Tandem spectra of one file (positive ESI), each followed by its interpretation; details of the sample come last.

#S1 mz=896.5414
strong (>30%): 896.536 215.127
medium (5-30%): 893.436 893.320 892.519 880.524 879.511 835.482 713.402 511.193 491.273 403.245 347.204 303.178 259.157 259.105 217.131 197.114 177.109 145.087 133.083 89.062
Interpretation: Tentative composition C40H82NO20+. Confidence 0.61. It comes off at 227 s.
Annotated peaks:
215.127 C11H19O4+
259.157 C16H21NO2+•
347.204 C17H31O7+
403.245 C24H35O5+
491.273 C38H35+
879.511 C40H79O20+ loss of NH3
896.536 C40H82NO20+ precursor
Possible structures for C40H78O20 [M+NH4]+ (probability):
0.20 O=C(O)CCCCCCCC(=O)OCCOCCOCCOCCOCCOCCOCCOCCOCCOCCOCCOCCOCCOCCOCC(O)CO (in silico)
0.80 something else

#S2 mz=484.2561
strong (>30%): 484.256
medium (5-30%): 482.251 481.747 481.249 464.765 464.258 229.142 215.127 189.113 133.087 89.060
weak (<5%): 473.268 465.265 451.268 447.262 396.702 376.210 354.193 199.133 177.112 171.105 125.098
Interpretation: Low-mass fragments fit 89.060 C4H9O2+. Commonly read as 89.060 (polyethylene glycol unit), though other structures fit. It comes off at 228 s.

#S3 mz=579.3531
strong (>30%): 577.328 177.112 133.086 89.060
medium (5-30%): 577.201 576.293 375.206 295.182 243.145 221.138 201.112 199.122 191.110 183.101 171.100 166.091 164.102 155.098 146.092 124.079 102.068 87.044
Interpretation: Tentative composition C32H51O9+. A better scan would help confirm this. Confidence 0.84. It comes off at 226 s.
Annotated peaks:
87.044 C4H7O2+
171.100 C9H15O3+
183.101 C10H15O3+
201.112 C10H17O4+

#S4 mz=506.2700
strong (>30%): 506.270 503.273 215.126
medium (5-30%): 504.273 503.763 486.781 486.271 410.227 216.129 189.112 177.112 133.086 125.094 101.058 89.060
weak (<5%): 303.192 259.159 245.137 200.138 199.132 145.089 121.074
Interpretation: Low-mass fragments fit 133.086 C6H13O3+, 89.060 C4H9O2+. Commonly read as 133.086 (polyethylene glycol unit), 89.060 (polyethylene glycol unit), though other structures fit. It comes off at 231 s.

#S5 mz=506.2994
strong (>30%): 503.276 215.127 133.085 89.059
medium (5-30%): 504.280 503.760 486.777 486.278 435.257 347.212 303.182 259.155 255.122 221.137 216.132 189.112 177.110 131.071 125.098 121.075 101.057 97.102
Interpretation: Low-mass fragments fit 133.085 C6H13O3+, 89.059 C4H9O2+. Commonly read as 133.085 (polyethylene glycol unit), 89.059 (polyethylene glycol unit), though other structures fit. It comes off at 232 s.

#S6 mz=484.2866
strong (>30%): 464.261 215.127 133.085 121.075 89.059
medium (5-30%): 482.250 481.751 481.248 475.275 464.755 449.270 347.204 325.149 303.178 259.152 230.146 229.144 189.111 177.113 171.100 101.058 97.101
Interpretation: [M+H]+ of C20H41N3O10; best candidate, uncertain: [N-]=[N+]=NCCOCCOCCOCCOCCOCCOCCOCCOCCOCCO. A better scan would help confirm this. Confidence 0.53. It comes off at 230 s.
Annotated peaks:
89.059 C4H9O2+
97.101 C7H13+
121.075 C7H9N2+
133.085 C6H13O3+
189.111 C9H17O4+
215.127 C11H19O4+
325.149 C13H25O9+ loss of C7H17N3O
347.204 C17H31O7+ loss of C3H11N3O3
Possible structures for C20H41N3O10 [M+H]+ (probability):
0.53 [N-]=[N+]=NCCOCCOCCOCCOCCOCCOCCOCCOCCOCCO
0.47 something else

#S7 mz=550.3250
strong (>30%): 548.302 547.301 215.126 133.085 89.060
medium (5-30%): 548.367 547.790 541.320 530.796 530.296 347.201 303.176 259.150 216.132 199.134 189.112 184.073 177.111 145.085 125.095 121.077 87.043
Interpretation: Low-mass fragments fit 89.060 C4H9O2+, 87.043 C4H7O2+. Commonly read as 89.060 (polyethylene glycol unit), though other structures fit. It comes off at 236 s.

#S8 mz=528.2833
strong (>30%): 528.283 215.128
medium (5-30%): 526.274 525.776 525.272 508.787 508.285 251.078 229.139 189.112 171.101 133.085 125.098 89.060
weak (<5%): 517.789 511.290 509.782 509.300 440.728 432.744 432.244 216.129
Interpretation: Low-mass fragments fit 171.101 C9H15O3+, 133.085 C6H13O3+. Commonly read as 133.085 (polyethylene glycol unit), though other structures fit. It comes off at 232 s.

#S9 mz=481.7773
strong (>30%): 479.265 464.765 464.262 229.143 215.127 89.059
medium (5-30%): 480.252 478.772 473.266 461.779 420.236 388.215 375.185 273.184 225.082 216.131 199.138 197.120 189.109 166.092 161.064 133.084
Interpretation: Low-mass fragments fit 89.059 C4H9O2+. Commonly read as 89.059 (polyethylene glycol unit), though other structures fit. It comes off at 229 s.

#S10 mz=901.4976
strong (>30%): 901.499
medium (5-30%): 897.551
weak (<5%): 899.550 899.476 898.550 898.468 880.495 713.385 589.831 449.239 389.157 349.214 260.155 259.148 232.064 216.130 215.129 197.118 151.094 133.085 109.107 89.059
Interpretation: Low-mass fragments fit 133.085 C6H13O3+, 89.059 C4H9O2+. Commonly read as 133.085 (polyethylene glycol unit), 89.059 (polyethylene glycol unit), though other structures fit. It comes off at 229 s.

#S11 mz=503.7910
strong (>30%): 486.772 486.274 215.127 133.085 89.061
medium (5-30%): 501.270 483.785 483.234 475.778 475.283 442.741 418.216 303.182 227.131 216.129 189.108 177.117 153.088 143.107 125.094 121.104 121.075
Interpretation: Low-mass fragments fit 143.107 C8H15O2+, 121.075 C7H9N2+. It comes off at 230 s.

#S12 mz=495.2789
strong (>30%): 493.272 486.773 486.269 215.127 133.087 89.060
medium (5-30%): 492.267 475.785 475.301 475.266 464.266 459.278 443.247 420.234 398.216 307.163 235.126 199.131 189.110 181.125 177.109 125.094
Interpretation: Tentative composition C23H43O11+. A better scan would help confirm this. It comes off at 232 s.

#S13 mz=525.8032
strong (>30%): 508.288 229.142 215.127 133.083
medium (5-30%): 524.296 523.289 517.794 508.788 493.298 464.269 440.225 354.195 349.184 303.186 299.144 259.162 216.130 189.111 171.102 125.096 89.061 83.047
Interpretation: Low-mass fragments fit 125.096 C8H13O+. It comes off at 232 s.

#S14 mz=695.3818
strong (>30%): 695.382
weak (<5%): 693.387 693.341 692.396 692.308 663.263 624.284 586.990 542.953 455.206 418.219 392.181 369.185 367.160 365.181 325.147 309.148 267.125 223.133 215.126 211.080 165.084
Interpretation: Ion formula C31H60NaO15+; adduct and structure open. This ion alone may not settle the call. It comes off at 228 s.

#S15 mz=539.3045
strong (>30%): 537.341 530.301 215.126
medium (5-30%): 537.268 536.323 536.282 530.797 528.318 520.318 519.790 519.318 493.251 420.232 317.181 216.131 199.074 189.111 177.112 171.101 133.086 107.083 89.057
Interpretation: Low-mass fragments fit 171.101 C9H15O3+, 133.086 C6H13O3+. Commonly read as 133.086 (polyethylene glycol unit), though other structures fit. It comes off at 234 s.

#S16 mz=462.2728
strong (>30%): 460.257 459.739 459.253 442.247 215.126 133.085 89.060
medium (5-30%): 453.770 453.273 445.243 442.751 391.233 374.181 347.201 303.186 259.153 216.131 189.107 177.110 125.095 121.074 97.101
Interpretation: Low-mass fragments fit 133.085 C6H13O3+, 97.101 C7H13+. Commonly read as 133.085 (polyethylene glycol unit), though other structures fit. It comes off at 229 s.

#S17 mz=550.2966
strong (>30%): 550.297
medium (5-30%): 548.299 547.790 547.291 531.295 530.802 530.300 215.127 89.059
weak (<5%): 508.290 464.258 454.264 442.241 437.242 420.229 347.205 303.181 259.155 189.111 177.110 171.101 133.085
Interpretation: Low-mass fragments fit 171.101 C9H15O3+, 89.059 C4H9O2+. Commonly read as 89.059 (polyethylene glycol unit), though other structures fit. It comes off at 234 s.

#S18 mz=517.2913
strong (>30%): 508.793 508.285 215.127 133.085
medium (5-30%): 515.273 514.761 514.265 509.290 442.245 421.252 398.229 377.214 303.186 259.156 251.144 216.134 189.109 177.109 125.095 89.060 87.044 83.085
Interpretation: Low-mass fragments fit 133.085 C6H13O3+, 89.060 C4H9O2+, 87.044 C4H7O2+, 83.085 C6H11+. Commonly read as 133.085 (polyethylene glycol unit), 89.060 (polyethylene glycol unit), though other structures fit. It comes off at 232 s.

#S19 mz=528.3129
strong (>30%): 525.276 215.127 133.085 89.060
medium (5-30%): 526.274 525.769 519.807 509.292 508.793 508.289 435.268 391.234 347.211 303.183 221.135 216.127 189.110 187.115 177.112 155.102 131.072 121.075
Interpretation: Low-mass fragments fit 133.085 C6H13O3+, 121.075 C7H9N2+, 89.060 C4H9O2+. Commonly read as 133.085 (polyethylene glycol unit), 89.060 (polyethylene glycol unit), though other structures fit. It comes off at 234 s.

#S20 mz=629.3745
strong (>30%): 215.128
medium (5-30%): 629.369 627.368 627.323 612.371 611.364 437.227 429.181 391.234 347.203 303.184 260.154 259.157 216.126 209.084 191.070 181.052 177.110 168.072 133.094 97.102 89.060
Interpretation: Ion formula C29H57O14+; adduct and structure open. A better scan would help confirm this. It comes off at 225 s.

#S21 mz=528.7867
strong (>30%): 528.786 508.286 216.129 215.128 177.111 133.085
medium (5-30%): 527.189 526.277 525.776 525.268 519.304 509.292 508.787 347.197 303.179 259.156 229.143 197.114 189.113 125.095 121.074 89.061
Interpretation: Low-mass fragments fit 125.095 C8H13O+. It comes off at 233 s.

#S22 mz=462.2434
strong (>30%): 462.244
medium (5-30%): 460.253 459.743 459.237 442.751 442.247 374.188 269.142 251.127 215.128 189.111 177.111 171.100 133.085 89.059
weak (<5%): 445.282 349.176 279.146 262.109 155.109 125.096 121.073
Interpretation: Low-mass fragments fit 133.085 C6H13O3+, 125.096 C8H13O+. Commonly read as 133.085 (polyethylene glycol unit), though other structures fit. It comes off at 227 s.
